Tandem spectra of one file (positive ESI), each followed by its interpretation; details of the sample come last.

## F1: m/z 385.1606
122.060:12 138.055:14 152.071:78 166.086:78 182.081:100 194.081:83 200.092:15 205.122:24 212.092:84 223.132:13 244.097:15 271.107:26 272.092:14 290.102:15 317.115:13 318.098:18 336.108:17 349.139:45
Precursor loses 2 H2O to 349.139, C8H13NO5 to 182.081. Candidate ion formulas, none certain: C17H25N2O8+ 0.74. If right, neutral C17H24N2O8, [M+H]+. Under C17H25N2O8+: assigned ions: 349.139 C17H21N2O6+, 336.108 C16H18NO7+, 318.098 C16H16NO6+, 317.115 C16H17N2O5+, 272.092 C15H14NO4+, 244.097 C14H14NO3+, 212.092 C10H14NO4+, 205.122 C13H17O2+, 200.092 C9H14NO4+, 194.081 C10H12NO3+, 182.081 C9H12NO3+, 166.086 C9H12NO2+, 152.071 C8H10NO2+, 138.055 C7H8NO2+, 122.060 C7H8NO+. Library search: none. Energy setting: 27.5.

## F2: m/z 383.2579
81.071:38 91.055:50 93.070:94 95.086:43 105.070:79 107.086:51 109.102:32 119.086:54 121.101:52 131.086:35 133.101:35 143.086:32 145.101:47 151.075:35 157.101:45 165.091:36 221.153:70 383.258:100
C25H35O3+; most likely C25H34O3 as [M+H]+. No structure assigned. Class: Prenol lipids. (p = 0.74). Energy setting: 27.5.
Fragment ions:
- 81.071: C6H9+
- 91.055: C7H7+
- 93.070: C7H9+
- 95.086: C7H11+
- 105.070: C8H9+
- 107.086: C8H11+
- 109.102: C8H13+
- 119.086: C9H11+
- 121.101: C9H13+
- 131.086: C10H11+
- 133.101: C10H13+
- 143.086: C11H11+
- 145.101: C11H13+
- 151.075: C9H11O2+
- 157.101: C12H13+
- 165.091: C10H13O2+
- 221.153: C14H21O2+ (C11H14O lost)
- 383.258: precursor
Structure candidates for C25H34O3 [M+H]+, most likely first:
- 5,6-epoxy-3-hydroxy-5,6-dihydro-12'-apo-beta-caroten-12'-al, CC(C=O)=CC=CC=C(C)C=CC=C(C)C=CC12OC1(C)CC(O)CC2(C)C 0.25
- CC(C=O)=CC=CC=C(C)C=CC=C(C)C=C=C1C(C)(C)CC(O)CC1(C)O 0.04
- CC(C=CC=C(C)C=CC1=C(C)C(=O)C(O)CC1(C)C)=CC=CC=C(C)CO (in silico) 0.03
- something else 0.68

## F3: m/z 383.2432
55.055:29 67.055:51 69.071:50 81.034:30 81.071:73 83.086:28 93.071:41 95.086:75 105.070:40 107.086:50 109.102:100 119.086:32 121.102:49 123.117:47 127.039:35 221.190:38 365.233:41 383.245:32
Precursor loses H2O to 365.233, C6H10O5 to 221.190. By mass alone: 127.039 C6H7O3+, 123.117 C9H15+, 121.102 C9H13+, 119.086 C9H11+, 109.102 C8H13+, 107.086 C8H11+, 105.070 C8H9+, 95.086 C7H11+, 93.071 C7H9+, 83.086 C6H11+, 81.034 C5H5O+. No confident formula. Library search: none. Energy setting: 27.5.

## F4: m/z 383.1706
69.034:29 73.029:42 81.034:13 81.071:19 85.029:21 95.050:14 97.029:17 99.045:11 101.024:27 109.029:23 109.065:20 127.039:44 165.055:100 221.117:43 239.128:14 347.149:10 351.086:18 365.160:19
Tentative composition C19H27O8+. (p = 0.68). Energy setting: 27.5.
Fragment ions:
- 69.034: C4H5O+
- 73.029: C3H5O2+
- 81.034: C5H5O+
- 81.071: C6H9+
- 85.029: C4H5O2+
- 95.050: C6H7O+
- 97.029: C5H5O2+
- 99.045: C5H7O2+
- 101.024: C4H5O3+
- 109.029: C6H5O2+
- 109.065: C7H9O+
- 127.039: C6H7O3+
- 165.055: C9H9O3+
- 221.117: C13H17O3+ (C6H10O5 lost)
- 239.128: C13H19O4+ (C6H8O4 lost)
- 347.149: C19H23O6+ (2 H2O lost)
- 365.160: C19H25O7+ (H2O lost)

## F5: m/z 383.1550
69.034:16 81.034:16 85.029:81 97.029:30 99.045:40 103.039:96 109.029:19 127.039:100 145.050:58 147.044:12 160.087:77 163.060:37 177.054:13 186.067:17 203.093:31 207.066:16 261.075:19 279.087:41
C15H27O11+; most likely C15H26O11 as [M+H]+. No structure assigned. (p = 0.87). Energy setting: 27.5.
Fragment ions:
- 69.034: C4H5O+
- 81.034: C5H5O+
- 85.029: C4H5O2+
- 97.029: C5H5O2+
- 99.045: C5H7O2+
- 103.039: C4H7O3+
- 109.029: C6H5O2+
- 127.039: C6H7O3+
- 145.050: C6H9O4+
- 147.044: C9H7O2+
- 163.060: C6H11O5+
- 177.054: C10H9O3+
- 203.093: C9H15O5+ (C6H12O6 lost)
- 207.066: C11H11O4+ (C4H16O7 lost)
- 279.087: C14H15O6+ (CH12O5 lost)

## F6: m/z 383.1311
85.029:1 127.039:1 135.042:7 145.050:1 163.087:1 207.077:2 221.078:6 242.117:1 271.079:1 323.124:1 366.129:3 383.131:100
Tentative composition C16H24NaO9+. (p = 0.52). Energy setting: 27.5.
Fragment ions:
- 85.029: C4H5O2+
- 127.039: C6H7O3+
- 135.042: C6H8NaO2+
- 145.050: C6H9O4+
- 221.078: C10H14NaO4+ (C6H10O5 lost)
- 271.079: C10H16NaO7+ (C6H8O2 lost)
- 366.129: C16H23NaO8+•
- 383.131: precursor

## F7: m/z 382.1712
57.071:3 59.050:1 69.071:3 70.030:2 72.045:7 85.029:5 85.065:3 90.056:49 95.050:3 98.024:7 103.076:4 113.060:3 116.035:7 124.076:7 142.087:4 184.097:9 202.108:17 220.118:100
Tentatively CC(C)(COC1OC(CO)C(O)C(O)C1O)C(O)C(=O)NCCC(=O)O or a related isomer (C15H27NO10, [M+H]+). Class: Fatty Acyls. (p = 0.68). Energy setting: 27.5.
Fragment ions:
- 72.045: C3H6NO+
- 85.029: C4H5O2+
- 90.056: C3H8NO2+
- 98.024: C4H4NO2+
- 116.035: C4H6NO3+
- 124.076: C7H10NO+
- 184.097: C9H14NO3+ (C6H14O7 lost)
- 202.108: C9H16NO4+ (C6H12O6 lost)
- 220.118: C9H18NO5+ (C6H10O5 lost)
Structure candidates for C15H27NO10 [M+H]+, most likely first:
- CC(C)(COC1OC(CO)C(O)C(O)C1O)C(O)C(=O)NCCC(=O)O 0.23
- something else 0.77

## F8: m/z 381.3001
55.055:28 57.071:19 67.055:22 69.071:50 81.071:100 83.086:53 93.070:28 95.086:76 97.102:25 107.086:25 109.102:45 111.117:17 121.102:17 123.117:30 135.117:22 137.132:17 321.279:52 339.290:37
Tentative composition C23H41O4+. Energy setting: 27.5.
Fragment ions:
- 55.055: C4H7+
- 57.071: C4H9+
- 67.055: C5H7+
- 69.071: C5H9+
- 81.071: C6H9+
- 83.086: C6H11+
- 93.070: C7H9+
- 95.086: C7H11+
- 97.102: C7H13+
- 107.086: C8H11+
- 109.102: C8H13+
- 111.117: C8H15+
- 121.102: C9H13+
- 123.117: C9H15+
- 135.117: C10H15+
- 137.132: C10H17+
- 321.279: C21H37O2+ (C2H4O2 lost)
- 339.290: C21H39O3+ (C2H2O lost)

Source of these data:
Organism listed for the study: Melia azedarach
Instrument: Q Exactive
Data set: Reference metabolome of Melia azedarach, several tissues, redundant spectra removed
